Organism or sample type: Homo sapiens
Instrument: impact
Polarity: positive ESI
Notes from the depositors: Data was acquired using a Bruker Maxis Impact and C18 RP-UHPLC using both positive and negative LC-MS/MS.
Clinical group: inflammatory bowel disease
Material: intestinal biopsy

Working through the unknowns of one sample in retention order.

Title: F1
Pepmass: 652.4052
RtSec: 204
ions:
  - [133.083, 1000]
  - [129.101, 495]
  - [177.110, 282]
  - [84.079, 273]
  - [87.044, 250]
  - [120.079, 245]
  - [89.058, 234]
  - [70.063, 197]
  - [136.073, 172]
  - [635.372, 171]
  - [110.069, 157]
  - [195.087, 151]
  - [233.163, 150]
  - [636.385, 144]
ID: Composition C28H62NO15+; not identified further. Likely class: Organooxygen compounds. This scan alone may not settle the call. Estimated probability 0.91.
Annotated peaks: 87.044 C4H7O2+ | 89.058 C4H9O2+ | 635.372 C28H59O15+ loss of NH3

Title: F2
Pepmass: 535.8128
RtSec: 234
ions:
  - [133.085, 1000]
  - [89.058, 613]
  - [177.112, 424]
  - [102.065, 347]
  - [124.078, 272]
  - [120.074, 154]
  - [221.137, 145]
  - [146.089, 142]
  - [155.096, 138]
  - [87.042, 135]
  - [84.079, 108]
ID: Fragments with one fitting formula: 89.058 C4H9O2+, 87.042 C4H7O2+, 84.079 C5H10N+. Possible markers: 89.058 (polyethylene glycol unit). No formula scored well. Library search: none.

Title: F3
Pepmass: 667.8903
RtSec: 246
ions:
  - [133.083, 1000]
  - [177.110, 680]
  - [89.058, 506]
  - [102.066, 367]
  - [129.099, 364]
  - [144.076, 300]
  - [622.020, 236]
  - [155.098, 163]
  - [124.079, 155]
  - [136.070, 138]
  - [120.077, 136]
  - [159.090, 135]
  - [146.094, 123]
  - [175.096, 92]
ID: Fragments with one fitting formula: 89.058 C4H9O2+. Possible markers: 89.058 (polyethylene glycol unit). No formula scored well. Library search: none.
